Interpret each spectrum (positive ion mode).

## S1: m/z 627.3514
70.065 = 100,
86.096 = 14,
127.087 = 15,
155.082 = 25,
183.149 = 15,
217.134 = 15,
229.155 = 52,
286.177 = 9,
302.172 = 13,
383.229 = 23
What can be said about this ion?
[M+H]+ of C32H46N6O7; probably Isoleucine, L-prolyl-phenylalanyl-prolylglycyl-prolyl-, CCC(C)C(NC(=O)C1CCCN1C(=O)CNC(=O)C1CCCN1C(=O)C(Cc1ccccc1)NC(=O)C1CCCN1)C(=O)O or a near isomer. Estimated probability 0.73. Observed at 6.0 min.
Peak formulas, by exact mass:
383.229 = C18H31N4O5+
302.172 = C13H24N3O5+
286.177 = C13H24N3O4+
229.155 = C11H21N2O3+
217.134 = C13H17N2O+
183.149 = C10H19N2O+
155.082 = C7H11N2O2+
127.087 = C6H11N2O+
86.096 = C5H12N+
70.065 = C4H8N+
Candidates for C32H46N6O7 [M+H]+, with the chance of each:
Isoleucine, L-prolyl-phenylalanyl-prolylglycyl-prolyl-, CCC(C)C(NC(=O)C1CCCN1C(=O)CNC(=O)C1CCCN1C(=O)C(Cc1ccccc1)NC(=O)C1CCCN1)C(=O)O (73%)
something else (27%)

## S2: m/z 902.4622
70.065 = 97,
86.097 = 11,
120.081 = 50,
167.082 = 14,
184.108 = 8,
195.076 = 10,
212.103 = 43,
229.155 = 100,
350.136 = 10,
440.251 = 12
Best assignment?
Tentatively CCC(C)C(NC(=O)C1CCCN1C(=O)C(CC(N)=O)NC(=O)C1CCCN1C(=O)C(NC(=O)C(CC(=O)O)NC(=O)C(CO)NC(=O)C(N)Cc1ccccc1)C(C)CC)C(=O)O or a related isomer (C42H63N9O13, [M+H]+). Likely class: Peptidomimetics. Estimated probability 0.51. Observed at 6.1 min.
Peak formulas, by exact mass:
229.155 = C11H21N2O3+
212.103 = C9H14N3O3+
195.076 = C9H11N2O3+
184.108 = C8H14N3O2+
167.082 = C8H11N2O2+
120.081 = C8H10N+
86.097 = C5H12N+
70.065 = C4H8N+
Candidates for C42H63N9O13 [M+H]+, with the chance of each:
CCC(C)C(NC(=O)C1CCCN1C(=O)C(CC(N)=O)NC(=O)C1CCCN1C(=O)C(NC(=O)C(CC(=O)O)NC(=O)C(CO)NC(=O)C(N)Cc1ccccc1)C(C)CC)C(=O)O (28%)
CCC(C)C(NC(=O)C(CC(=O)O)NC(=O)C(CO)NC(=O)C(N)Cc1ccccc1)C(=O)N1CCCC1C(=O)NC(CC(N)=O)C(=O)N1CCCC1C(=O)NC(CC(C)C)C(=O)O (in silico) (3%)
something else (69%)

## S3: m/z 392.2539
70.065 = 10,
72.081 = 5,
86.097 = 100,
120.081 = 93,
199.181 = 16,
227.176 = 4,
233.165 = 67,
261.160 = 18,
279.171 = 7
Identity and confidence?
Tentatively Leu-Phe-Ile, CCC(C)C(NC(=O)C(Cc1ccccc1)NC(=O)C(N)CC(C)C)C(=O)O or a related isomer (C21H33N3O4, [M+H]+). Estimated probability 0.53. Observed at 6.1 min.
Peak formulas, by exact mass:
279.171 = C15H23N2O3+
261.160 = C15H21N2O2+
233.165 = C14H21N2O+
227.176 = C12H23N2O2+
199.181 = C11H23N2O+
120.081 = C8H10N+
86.097 = C5H12N+
72.081 = C4H10N+
70.065 = C4H8N+
Candidates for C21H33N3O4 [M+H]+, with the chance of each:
Ile-Phe-Ile, CCC(C)C(N)C(=O)NC(Cc1ccccc1)C(=O)NC(C(=O)O)C(C)CC (9%)
Leu-Phe-Ile, CCC(C)C(NC(=O)C(Cc1ccccc1)NC(=O)C(N)CC(C)C)C(=O)O (7%)
Leu-Phe-Leu, CC(C)CC(N)C(=O)NC(Cc1ccccc1)C(=O)NC(CC(C)C)C(=O)O (5%)
Ile-Phe-Leu, CCC(C)C(N)C(=O)NC(Cc1ccccc1)C(=O)NC(CC(C)C)C(=O)O (3%)
something else (76%)

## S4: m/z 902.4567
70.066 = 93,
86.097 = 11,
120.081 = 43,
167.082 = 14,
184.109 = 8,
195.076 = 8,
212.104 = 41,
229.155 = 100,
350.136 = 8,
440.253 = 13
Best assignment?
Small ions: 167.082 C8H11N2O2+, 120.081 C8H10N+, 86.097 C5H12N+, 70.066 C4H8N+. No formula scored well. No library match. Observed at 6.1 min.

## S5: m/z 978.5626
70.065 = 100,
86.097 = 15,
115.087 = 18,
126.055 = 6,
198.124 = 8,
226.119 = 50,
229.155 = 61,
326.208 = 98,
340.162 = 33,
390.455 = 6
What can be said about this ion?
Best ion formula, uncertain: C45H76N11O13+. Estimated probability 0.59. Observed at 6.1 min.
Peak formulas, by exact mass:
326.208 = C16H28N3O4+
229.155 = C11H21N2O3+
226.119 = C10H16N3O3+
198.124 = C9H16N3O2+
126.055 = C6H8NO2+
115.087 = C5H11N2O+
86.097 = C5H12N+
70.065 = C4H8N+

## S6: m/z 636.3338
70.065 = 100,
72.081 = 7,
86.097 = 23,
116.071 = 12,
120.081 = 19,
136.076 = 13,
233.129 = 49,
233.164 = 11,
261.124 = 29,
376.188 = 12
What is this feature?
Small ions: 136.076 C8H10NO+, 120.081 C8H10N+, 116.071 C5H10NO2+, 86.097 C5H12N+, 72.081 C4H10N+, 70.065 C4H8N+. No formula scored well. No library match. Observed at 6.1 min.

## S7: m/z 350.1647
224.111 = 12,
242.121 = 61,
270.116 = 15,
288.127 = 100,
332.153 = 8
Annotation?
Ion C15H28NO6S+, likely [M+H]+ of C15H27NO6S; structure open. Estimated probability 0.72. Observed at 6.1 min.
Peak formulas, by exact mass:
332.153 = C15H26NO5S+ (H2O lost)
288.127 = C13H22NO4S+ (C2H6O2 lost)
270.116 = C13H20NO3S+ (C2H8O3 lost)
242.121 = C12H20NO2S+
224.111 = C12H18NOS+

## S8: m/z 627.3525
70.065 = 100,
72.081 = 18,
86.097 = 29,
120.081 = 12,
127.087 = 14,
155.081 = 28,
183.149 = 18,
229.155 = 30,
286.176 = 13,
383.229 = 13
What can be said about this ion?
[M+H]+ of C32H46N6O7; probably Isoleucine, L-prolyl-phenylalanyl-prolylglycyl-prolyl-, CCC(C)C(NC(=O)C1CCCN1C(=O)CNC(=O)C1CCCN1C(=O)C(Cc1ccccc1)NC(=O)C1CCCN1)C(=O)O or a near isomer. Likely class: Polypeptides. Estimated probability 0.72. Observed at 6.1 min.
Peak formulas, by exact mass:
383.229 = C18H31N4O5+
286.176 = C13H24N3O4+
229.155 = C11H21N2O3+
183.149 = C10H19N2O+
155.081 = C7H11N2O2+
127.087 = C6H11N2O+
120.081 = C8H10N+
86.097 = C5H12N+
72.081 = C4H10N+
70.065 = C4H8N+
Candidates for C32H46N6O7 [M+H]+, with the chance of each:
Isoleucine, L-prolyl-phenylalanyl-prolylglycyl-prolyl-, CCC(C)C(NC(=O)C1CCCN1C(=O)CNC(=O)C1CCCN1C(=O)C(Cc1ccccc1)NC(=O)C1CCCN1)C(=O)O (72%)
something else (28%)

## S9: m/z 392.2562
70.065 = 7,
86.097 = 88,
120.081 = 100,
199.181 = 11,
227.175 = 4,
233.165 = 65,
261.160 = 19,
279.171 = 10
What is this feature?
Tentatively Leu-Phe-Ile, CCC(C)C(NC(=O)C(Cc1ccccc1)NC(=O)C(N)CC(C)C)C(=O)O or a related isomer (C21H33N3O4, [M+H]+). Estimated probability 0.53. Observed at 6.1 min.
Peak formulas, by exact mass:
279.171 = C15H23N2O3+
261.160 = C15H21N2O2+
233.165 = C14H21N2O+
227.175 = C12H23N2O2+
199.181 = C11H23N2O+
120.081 = C8H10N+
86.097 = C5H12N+
70.065 = C4H8N+
Candidates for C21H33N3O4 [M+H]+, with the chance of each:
Ile-Phe-Ile, CCC(C)C(N)C(=O)NC(Cc1ccccc1)C(=O)NC(C(=O)O)C(C)CC (9%)
Leu-Phe-Ile, CCC(C)C(NC(=O)C(Cc1ccccc1)NC(=O)C(N)CC(C)C)C(=O)O (7%)
Leu-Phe-Leu, CC(C)CC(N)C(=O)NC(Cc1ccccc1)C(=O)NC(CC(C)C)C(=O)O (5%)
Ile-Phe-Leu, CCC(C)C(N)C(=O)NC(Cc1ccccc1)C(=O)NC(CC(C)C)C(=O)O (3%)
something else (76%)

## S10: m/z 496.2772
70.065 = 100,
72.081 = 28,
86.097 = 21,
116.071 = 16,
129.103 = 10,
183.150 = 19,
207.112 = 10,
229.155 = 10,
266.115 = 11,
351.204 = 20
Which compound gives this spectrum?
Ion C23H38N5O7+, likely [M+H]+ of C23H37N5O7; structure open. Estimated probability 0.88. Observed at 6.1 min.
Peak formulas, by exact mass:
351.204 = C17H27N4O4+
266.115 = C12H16N3O4+
229.155 = C11H21N2O3+
207.112 = C11H15N2O2+
183.150 = C10H19N2O+
129.103 = C6H13N2O+
116.071 = C5H10NO2+
86.097 = C5H12N+
72.081 = C4H10N+
70.065 = C4H8N+
Candidates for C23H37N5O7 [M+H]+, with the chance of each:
CCC(C)C(NC(=O)C1CCCN1C(=O)CNC(=O)C1CCC(=O)N1)C(=O)NC(C(=O)O)C(C)C (in silico) (8%)
CC(C)CC(NC(=O)C1CCCN1C(=O)CNC(=O)C1CCC(=O)N1)C(=O)NC(C(=O)O)C(C)C (in silico) (6%)
something else (86%)

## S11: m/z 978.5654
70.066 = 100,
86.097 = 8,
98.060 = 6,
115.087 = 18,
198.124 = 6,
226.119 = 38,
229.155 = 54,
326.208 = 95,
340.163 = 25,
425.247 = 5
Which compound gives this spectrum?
Best ion formula, uncertain: C45H76N11O13+. Estimated probability 0.59. Observed at 6.1 min.
Peak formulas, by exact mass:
340.163 = C15H18N9O+
326.208 = C16H28N3O4+
229.155 = C11H21N2O3+
226.119 = C10H16N3O3+
198.124 = C9H16N3O2+
115.087 = C5H11N2O+
98.060 = C5H8NO+
86.097 = C5H12N+
70.066 = C4H8N+

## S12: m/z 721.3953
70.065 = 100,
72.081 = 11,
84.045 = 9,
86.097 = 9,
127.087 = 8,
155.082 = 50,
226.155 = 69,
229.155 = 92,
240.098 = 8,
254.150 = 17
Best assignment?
Small ions: 155.082 C7H11N2O2+, 127.087 C6H11N2O+, 86.097 C5H12N+, 84.045 C4H6NO+, 72.081 C4H10N+, 70.065 C4H8N+. No formula scored well. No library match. Observed at 6.1 min.

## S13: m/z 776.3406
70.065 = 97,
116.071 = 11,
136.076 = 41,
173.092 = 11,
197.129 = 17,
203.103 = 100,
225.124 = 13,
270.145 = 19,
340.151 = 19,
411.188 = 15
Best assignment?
Small ions: 173.092 C7H13N2O3+, 136.076 C8H10NO+, 116.071 C5H10NO2+, 70.065 C4H8N+. No formula scored well. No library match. Observed at 6.1 min.

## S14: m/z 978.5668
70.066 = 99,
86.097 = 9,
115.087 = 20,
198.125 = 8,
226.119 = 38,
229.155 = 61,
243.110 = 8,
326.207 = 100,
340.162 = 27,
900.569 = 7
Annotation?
Best ion formula, uncertain: C45H76N11O13+. Estimated probability 0.59. Observed at 6.2 min.
Peak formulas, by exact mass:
900.569 = C44H74N11O9+ (CH2O4 lost)
326.207 = C16H28N3O4+
229.155 = C11H21N2O3+
226.119 = C10H16N3O3+
198.125 = C9H16N3O2+
115.087 = C5H11N2O+
86.097 = C5H12N+
70.066 = C4H8N+

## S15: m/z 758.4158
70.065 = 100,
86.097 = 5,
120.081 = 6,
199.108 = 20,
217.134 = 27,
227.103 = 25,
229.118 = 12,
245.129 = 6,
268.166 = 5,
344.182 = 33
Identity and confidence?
Small ions: 120.081 C8H10N+, 86.097 C5H12N+, 70.065 C4H8N+. No formula scored well. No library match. Observed at 6.2 min.

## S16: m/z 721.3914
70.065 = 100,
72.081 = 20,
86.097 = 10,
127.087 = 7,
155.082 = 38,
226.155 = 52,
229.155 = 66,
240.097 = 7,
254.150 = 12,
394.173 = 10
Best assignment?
Best ion formula, uncertain: C33H53N8O10+. Estimated probability 0.63. Observed at 6.2 min.
Peak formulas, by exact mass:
394.173 = C17H24N5O6+
254.150 = C12H20N3O3+
240.097 = C10H14N3O4+
229.155 = C11H21N2O3+
226.155 = C11H20N3O2+
155.082 = C7H11N2O2+
127.087 = C6H11N2O+
86.097 = C5H12N+
72.081 = C4H10N+
70.065 = C4H8N+

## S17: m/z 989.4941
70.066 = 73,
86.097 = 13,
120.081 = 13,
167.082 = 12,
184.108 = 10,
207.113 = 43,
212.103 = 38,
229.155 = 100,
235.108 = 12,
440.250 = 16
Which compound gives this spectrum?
Best ion formula, uncertain: C45H69N10O15+. Estimated probability 0.81. Observed at 6.3 min.
Peak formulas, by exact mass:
235.108 = C12H15N2O3+
229.155 = C11H21N2O3+
212.103 = C9H14N3O3+
207.113 = C11H15N2O2+
184.108 = C8H14N3O2+
167.082 = C8H11N2O2+
120.081 = C8H10N+
86.097 = C5H12N+
70.066 = C4H8N+

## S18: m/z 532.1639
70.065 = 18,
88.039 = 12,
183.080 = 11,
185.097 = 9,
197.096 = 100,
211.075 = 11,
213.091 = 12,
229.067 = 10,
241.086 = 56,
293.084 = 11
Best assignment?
Best ion formula, uncertain: C26H30NO9S+. Estimated probability 0.66. Observed at 6.3 min.
Peak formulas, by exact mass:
293.084 = C15H17O4S+
241.086 = C15H13O3+
213.091 = C14H13O2+
211.075 = C14H11O2+
197.096 = C14H13O+
185.097 = C13H13O+
183.080 = C13H11O+
88.039 = C3H6NO2+
70.065 = C4H8N+

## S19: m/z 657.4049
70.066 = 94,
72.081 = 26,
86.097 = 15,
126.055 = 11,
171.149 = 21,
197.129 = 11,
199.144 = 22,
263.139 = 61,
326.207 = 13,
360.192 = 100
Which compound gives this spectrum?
Small ions: 171.149 C9H19N2O+, 126.055 C6H8NO2+, 86.097 C5H12N+, 72.081 C4H10N+, 70.066 C4H8N+. No formula scored well. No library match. Observed at 6.3 min.

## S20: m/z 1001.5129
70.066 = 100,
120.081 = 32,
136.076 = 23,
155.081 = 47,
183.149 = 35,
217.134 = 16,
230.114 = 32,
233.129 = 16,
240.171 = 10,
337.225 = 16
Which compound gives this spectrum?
Tentatively CCC(C)C(NC(=O)C1CCCN1C(=O)CNC(=O)C1CCCN1C(=O)C(Cc1ccccc1)NC(=O)C1CCCN1C(=O)C(N)Cc1ccc(O)cc1)C(=O)N1CCCC1C(=O)NC(CC(N)=O)C(=O)O or a related isomer (C50H68N10O12, [M+H]+). Estimated probability 0.51. Observed at 6.3 min.
Peak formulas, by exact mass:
337.225 = C17H29N4O3+
240.171 = C12H22N3O2+
233.129 = C13H17N2O2+
217.134 = C13H17N2O+
183.149 = C10H19N2O+
155.081 = C7H11N2O2+
136.076 = C8H10NO+
120.081 = C8H10N+
70.066 = C4H8N+
Candidates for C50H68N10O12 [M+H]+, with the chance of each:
CCC(C)C(NC(=O)C1CCCN1C(=O)CNC(=O)C1CCCN1C(=O)C(Cc1ccccc1)NC(=O)C1CCCN1C(=O)C(N)Cc1ccc(O)cc1)C(=O)N1CCCC1C(=O)NC(CC(N)=O)C(=O)O (41%)
something else (59%)

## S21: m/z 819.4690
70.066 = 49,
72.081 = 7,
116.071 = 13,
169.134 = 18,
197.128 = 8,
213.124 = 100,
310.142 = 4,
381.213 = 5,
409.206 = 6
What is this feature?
Small ions: 169.134 C9H17N2O+, 116.071 C5H10NO2+, 72.081 C4H10N+, 70.066 C4H8N+. No formula scored well. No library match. Observed at 6.3 min.

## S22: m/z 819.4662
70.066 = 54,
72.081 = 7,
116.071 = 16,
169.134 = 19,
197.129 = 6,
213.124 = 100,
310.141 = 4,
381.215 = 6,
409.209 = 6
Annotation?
Small ions: 169.134 C9H17N2O+, 116.071 C5H10NO2+, 72.081 C4H10N+, 70.066 C4H8N+. No formula scored well. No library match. Observed at 6.3 min.

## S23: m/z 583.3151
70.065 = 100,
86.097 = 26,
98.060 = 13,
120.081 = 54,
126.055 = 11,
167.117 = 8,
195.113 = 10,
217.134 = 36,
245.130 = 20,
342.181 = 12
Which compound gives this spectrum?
Small ions: 126.055 C6H8NO2+, 120.081 C8H10N+, 98.060 C5H8NO+, 86.097 C5H12N+, 70.065 C4H8N+. No formula scored well. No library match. Observed at 6.4 min.

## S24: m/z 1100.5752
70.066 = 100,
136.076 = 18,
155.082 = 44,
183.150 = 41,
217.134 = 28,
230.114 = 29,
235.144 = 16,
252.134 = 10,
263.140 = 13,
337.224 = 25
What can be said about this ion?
Tentatively CCC(C)C(NC(=O)C1CCCN1C(=O)CNC(=O)C1CCCN1C(=O)C(Cc1ccccc1)NC(=O)C1CCCN1C(=O)C(Cc1ccc(O)cc1)NC(=O)C(N)C(C)C)C(=O)N1CCCC1C(=O)NC(CC(N)=O)C(=O)O or a related isomer (C55H77N11O13, [M+H]+). Estimated probability 0.56. Observed at 6.4 min.
Peak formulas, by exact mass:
263.140 = C14H19N2O3+
252.134 = C12H18N3O3+
235.144 = C13H19N2O2+
230.114 = C9H16N3O4+
217.134 = C13H17N2O+
183.150 = C10H19N2O+
155.082 = C7H11N2O2+
136.076 = C8H10NO+
70.066 = C4H8N+
Candidates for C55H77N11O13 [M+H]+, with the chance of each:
CCC(C)C(NC(=O)C1CCCN1C(=O)CNC(=O)C1CCCN1C(=O)C(Cc1ccccc1)NC(=O)C1CCCN1C(=O)C(Cc1ccc(O)cc1)NC(=O)C(N)C(C)C)C(=O)N1CCCC1C(=O)NC(CC(N)=O)C(=O)O (56%)
something else (44%)

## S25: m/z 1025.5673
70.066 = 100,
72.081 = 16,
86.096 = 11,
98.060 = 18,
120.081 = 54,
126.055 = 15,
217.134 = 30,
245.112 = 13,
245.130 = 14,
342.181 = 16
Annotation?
Best ion formula, uncertain: C50H77N10O13+. Estimated probability 0.75. Observed at 6.5 min.
Peak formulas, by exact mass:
342.181 = C19H24N3O3+
245.112 = C8H15N5O4+•
217.134 = C13H17N2O+
126.055 = C6H8NO2+
120.081 = C8H10N+
98.060 = C5H8NO+
86.096 = C5H12N+
72.081 = C4H10N+
70.066 = C4H8N+

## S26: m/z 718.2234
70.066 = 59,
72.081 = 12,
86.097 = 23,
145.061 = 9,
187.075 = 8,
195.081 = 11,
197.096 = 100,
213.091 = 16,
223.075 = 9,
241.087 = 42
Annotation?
Small ions: 145.061 C5H9N2O3+, 86.097 C5H12N+, 72.081 C4H10N+, 70.066 C4H8N+. No formula scored well. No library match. Observed at 6.5 min.

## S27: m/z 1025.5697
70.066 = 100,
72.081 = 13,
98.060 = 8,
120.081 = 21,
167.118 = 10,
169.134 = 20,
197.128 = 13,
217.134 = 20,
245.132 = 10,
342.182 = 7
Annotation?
Best ion formula, uncertain: C50H77N10O13+. Estimated probability 0.75. Observed at 6.5 min.
Peak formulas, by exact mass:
342.182 = C19H24N3O3+
217.134 = C13H17N2O+
197.128 = C10H17N2O2+
169.134 = C9H17N2O+
167.118 = C9H15N2O+
120.081 = C8H10N+
98.060 = C5H8NO+
72.081 = C4H10N+
70.066 = C4H8N+

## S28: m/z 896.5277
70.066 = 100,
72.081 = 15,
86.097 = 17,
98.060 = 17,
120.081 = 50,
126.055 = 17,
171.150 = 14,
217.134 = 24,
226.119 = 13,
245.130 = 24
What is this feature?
Ion C45H70N9O10+, likely [M+H]+ of C45H69N9O10; structure open. Estimated probability 0.75. Observed at 6.6 min.
Peak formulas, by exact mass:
226.119 = C10H16N3O3+
217.134 = C13H17N2O+
171.150 = C9H19N2O+
126.055 = C6H8NO2+
120.081 = C8H10N+
98.060 = C5H8NO+
86.097 = C5H12N+
72.081 = C4H10N+
70.066 = C4H8N+

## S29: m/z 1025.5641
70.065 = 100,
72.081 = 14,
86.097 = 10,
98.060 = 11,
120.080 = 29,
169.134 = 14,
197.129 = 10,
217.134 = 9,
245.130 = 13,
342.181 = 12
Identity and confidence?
Ion C50H77N10O13+, likely [M+H]+ of C50H76N10O13; structure open. Estimated probability 0.72. Observed at 6.6 min.
Peak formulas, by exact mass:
342.181 = C19H24N3O3+
217.134 = C13H17N2O+
197.129 = C10H17N2O2+
169.134 = C9H17N2O+
120.080 = C8H10N+
98.060 = C5H8NO+
86.097 = C5H12N+
72.081 = C4H10N+
70.065 = C4H8N+

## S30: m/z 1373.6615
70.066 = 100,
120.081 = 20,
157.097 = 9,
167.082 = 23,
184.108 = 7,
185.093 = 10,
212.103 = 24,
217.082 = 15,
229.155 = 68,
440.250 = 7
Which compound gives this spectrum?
Small ions: 167.082 C8H11N2O2+, 157.097 C7H13N2O2+, 120.081 C8H10N+, 70.066 C4H8N+. No formula scored well. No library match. Observed at 6.6 min.

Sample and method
Organism or sample type: Bacteroides thetaiotaomicron
Instrument: Q Exactive
Preparation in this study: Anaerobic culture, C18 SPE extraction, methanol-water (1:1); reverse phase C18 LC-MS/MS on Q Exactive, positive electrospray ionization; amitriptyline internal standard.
Sample metadata: treatment: Lettuce extract; extract: C18 SPE, methanol-water (1:1); medium: PSB; time: 72 h; strain: VPI-5482; method: C18 reverse phase, positive mode, Q Exactive
Title: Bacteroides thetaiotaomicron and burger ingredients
